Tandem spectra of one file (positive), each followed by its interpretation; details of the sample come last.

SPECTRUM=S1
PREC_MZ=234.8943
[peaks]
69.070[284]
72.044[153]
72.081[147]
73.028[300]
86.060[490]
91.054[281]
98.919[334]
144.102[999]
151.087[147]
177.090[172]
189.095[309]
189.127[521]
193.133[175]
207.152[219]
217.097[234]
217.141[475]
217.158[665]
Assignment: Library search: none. No formula scored well.

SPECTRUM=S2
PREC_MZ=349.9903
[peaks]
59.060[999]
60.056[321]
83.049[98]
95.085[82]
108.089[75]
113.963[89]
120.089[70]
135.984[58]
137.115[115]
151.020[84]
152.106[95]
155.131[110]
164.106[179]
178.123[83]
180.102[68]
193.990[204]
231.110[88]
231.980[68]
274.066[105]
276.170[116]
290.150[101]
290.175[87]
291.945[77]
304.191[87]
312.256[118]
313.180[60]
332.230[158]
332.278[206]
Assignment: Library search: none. No formula scored well. Small ions: 95.085 C7H11+, 83.049 C5H7O+, 59.060 C2H7N2+.

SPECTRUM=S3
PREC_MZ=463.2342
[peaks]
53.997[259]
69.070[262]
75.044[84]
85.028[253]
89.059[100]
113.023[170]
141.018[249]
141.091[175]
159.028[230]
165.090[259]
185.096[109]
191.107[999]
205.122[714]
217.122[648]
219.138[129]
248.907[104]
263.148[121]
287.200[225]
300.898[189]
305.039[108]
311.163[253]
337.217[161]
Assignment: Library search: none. Candidate ion formulas, none certain: C25H35O8+ 0.62; C26H31N4O4+ 0.27. If right, neutral C25H34O8, [M+H]+. Assuming C25H35O8+: assigned ions: 337.217 C23H29O2+, 311.163 C20H23O3+, 287.200 C19H27O2+, 263.148 C12H23O6+, 219.138 C14H19O2+, 217.122 C14H17O2+, 205.122 C13H17O2+, 191.107 C12H15O2+, 185.096 C13H13O+, 159.028 C6H7O5+, 141.091 C8H13O2+, 141.018 C6H5O4+, 113.023 C5H5O3+, 89.059 C4H9O2+, 85.028 C4H5O2+, 75.044 C3H7O2+, 69.070 C5H9+. Neutral losses: C6H8O6 to 287.200.

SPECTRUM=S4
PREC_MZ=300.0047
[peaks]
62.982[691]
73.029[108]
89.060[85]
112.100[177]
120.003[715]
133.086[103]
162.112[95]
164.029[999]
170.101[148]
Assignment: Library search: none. No formula scored well. Small ions: 89.060 C4H9O2+, 73.029 C3H5O2+.

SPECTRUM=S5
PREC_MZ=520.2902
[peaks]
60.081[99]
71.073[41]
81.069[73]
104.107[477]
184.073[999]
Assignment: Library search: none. Candidate ion formulas, none certain: C28H42NO8+ 0.48. Small ions: 104.107 C5H14NO+, 81.069 C6H9+, 60.081 C3H10N+. Often a marker: 104.107 (choline); isomers are possible.

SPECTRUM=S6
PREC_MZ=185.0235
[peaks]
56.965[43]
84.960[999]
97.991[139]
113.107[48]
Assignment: Likely inorganic or metal-containing ion.

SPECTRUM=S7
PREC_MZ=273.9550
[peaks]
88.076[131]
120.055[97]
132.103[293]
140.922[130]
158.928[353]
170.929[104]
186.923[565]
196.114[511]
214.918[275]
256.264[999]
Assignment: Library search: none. No formula scored well.

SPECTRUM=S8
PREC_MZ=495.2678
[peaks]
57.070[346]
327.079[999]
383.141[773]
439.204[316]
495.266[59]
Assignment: C30H40O4P+; most likely C30H39O4P as [M+H]+. No structure assigned.
Peaks: 57.070: C4H9+; 327.079: C18H16O4P+ loss of C12H24; 383.141: C22H24O4P+ loss of C8H16; 439.204: C26H32O4P+ loss of C4H8; 495.266: precursor
Candidates for C30H39O4P [M+H]+, with the chance of each: tris(4-tert-butylphenyl) phosphate, CC(C)(C)c1ccc(OP(=O)(Oc2ccc(C(C)(C)C)cc2)Oc2ccc(C(C)(C)C)cc2)cc1 0.23; Tris(tert-butylphenyl) phosphate, CC(C)(C)c1ccccc1OP(=O)(Oc1ccccc1C(C)(C)C)Oc1ccccc1C(C)(C)C 0.08; not listed 0.69

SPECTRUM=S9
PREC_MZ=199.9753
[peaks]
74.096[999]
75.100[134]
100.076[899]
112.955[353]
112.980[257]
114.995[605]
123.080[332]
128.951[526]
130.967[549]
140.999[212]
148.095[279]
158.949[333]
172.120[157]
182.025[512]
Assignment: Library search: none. No formula scored well.

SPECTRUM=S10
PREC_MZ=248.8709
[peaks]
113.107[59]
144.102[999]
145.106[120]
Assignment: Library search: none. No formula scored well.

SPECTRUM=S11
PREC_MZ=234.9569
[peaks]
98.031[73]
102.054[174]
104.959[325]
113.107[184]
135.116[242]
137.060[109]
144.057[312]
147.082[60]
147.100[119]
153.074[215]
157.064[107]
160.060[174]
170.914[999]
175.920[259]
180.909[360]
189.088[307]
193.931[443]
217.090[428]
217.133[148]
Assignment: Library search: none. No formula scored well.

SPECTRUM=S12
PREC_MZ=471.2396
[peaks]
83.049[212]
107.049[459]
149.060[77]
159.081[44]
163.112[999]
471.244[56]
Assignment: C27H35O7+; most likely C27H34O7 as [M+H]+. No structure assigned.
Peaks: 83.049: C5H7O+; 107.049: C7H7O+; 149.060: C9H9O2+; 163.112: C11H15O+
Candidates for C27H34O7 [M+H]+, with the chance of each: CC(C)(C)c1cc(CCC(=O)OCC2(COC(=O)CCc3ccc(O)cc3)COC2)ccc1O (in silico) 0.17; not listed 0.83

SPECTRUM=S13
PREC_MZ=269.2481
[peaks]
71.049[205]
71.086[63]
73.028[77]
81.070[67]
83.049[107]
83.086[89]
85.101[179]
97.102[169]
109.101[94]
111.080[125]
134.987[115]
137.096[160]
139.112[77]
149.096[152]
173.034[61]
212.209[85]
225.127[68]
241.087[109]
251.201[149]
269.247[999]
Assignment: C17H33O2+; most likely C17H32O2 as [M+H]+. No structure assigned.
Peaks: 71.049: C4H7O+ loss of C13H26O; 71.086: C5H11+ loss of C12H22O2; 73.028: C3H5O2+ loss of C14H28; 81.070: C6H9+ loss of C11H24O2; 83.049: C5H7O+ loss of C12H26O; 83.086: C6H11+ loss of C11H22O2; 85.101: C6H13+ loss of C11H20O2; 97.102: C7H13+ loss of C10H20O2; 109.101: C8H13+ loss of C9H20O2; 111.080: C7H11O+ loss of C10H22O; 137.096: C9H13O+ loss of C8H20O; 139.112: C9H15O+ loss of C8H18O; 269.247: precursor

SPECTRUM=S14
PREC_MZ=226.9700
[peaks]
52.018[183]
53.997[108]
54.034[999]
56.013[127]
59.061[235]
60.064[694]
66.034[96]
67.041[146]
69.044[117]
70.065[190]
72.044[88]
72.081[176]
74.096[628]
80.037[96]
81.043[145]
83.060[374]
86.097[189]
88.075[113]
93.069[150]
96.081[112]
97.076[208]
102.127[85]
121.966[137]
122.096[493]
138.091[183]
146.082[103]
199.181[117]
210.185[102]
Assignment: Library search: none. No formula scored well.

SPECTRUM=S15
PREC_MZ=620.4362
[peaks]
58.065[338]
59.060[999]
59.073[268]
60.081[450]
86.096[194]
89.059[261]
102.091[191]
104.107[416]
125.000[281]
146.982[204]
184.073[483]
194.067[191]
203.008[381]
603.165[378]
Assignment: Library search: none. No formula scored well. Small ions: 104.107 C5H14NO+, 102.091 C5H12NO+, 89.059 C4H9O2+, 86.096 C5H12N+, 60.081 C3H10N+, 59.060 C2H7N2+, 58.065 C3H8N+. Often a marker: 104.107 (choline), 89.059 (polyethylene glycol unit); isomers are possible.

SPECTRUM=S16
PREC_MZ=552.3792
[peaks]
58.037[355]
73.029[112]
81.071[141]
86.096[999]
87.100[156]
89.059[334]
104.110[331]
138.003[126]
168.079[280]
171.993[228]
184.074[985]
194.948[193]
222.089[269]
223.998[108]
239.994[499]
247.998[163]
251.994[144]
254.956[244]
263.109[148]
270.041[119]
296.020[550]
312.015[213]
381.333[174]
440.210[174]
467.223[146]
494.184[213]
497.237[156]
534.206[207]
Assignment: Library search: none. No formula scored well. Small ions: 89.059 C4H9O2+, 86.096 C5H12N+, 73.029 C3H5O2+. Often a marker: 89.059 (polyethylene glycol unit); isomers are possible.

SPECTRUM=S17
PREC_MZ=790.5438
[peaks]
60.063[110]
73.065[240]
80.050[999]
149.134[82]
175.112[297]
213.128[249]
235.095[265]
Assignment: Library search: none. No formula scored well. Small ions: 80.050 C5H6N+, 73.065 C4H9O+.

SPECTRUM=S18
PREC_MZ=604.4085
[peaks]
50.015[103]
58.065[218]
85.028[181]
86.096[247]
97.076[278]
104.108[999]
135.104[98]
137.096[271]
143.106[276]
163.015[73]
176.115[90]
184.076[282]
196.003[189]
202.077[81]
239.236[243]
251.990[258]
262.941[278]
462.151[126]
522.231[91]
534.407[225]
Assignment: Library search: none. No formula scored well. Small ions: 137.096 C9H13O+, 97.076 C5H9N2+, 86.096 C5H12N+, 85.028 C4H5O2+, 58.065 C3H8N+. Often a marker: 86.096 (leucine or isoleucine immonium); isomers are possible.

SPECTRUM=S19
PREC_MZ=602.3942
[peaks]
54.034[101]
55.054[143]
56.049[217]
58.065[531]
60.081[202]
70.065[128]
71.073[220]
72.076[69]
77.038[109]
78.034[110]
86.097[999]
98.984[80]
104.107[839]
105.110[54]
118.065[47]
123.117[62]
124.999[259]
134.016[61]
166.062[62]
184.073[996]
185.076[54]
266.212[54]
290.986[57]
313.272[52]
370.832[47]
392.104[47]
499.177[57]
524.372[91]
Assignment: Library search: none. No formula scored well. Small ions: 123.117 C9H15+, 104.107 C5H14NO+, 86.097 C5H12N+, 78.034 C5H4N+, 77.038 C6H5+, 70.065 C4H8N+, 60.081 C3H10N+, 58.065 C3H8N+, 56.049 C3H6N+, 55.054 C4H7+, 54.034 C3H4N+. Often a marker: 104.107 (choline); isomers are possible.
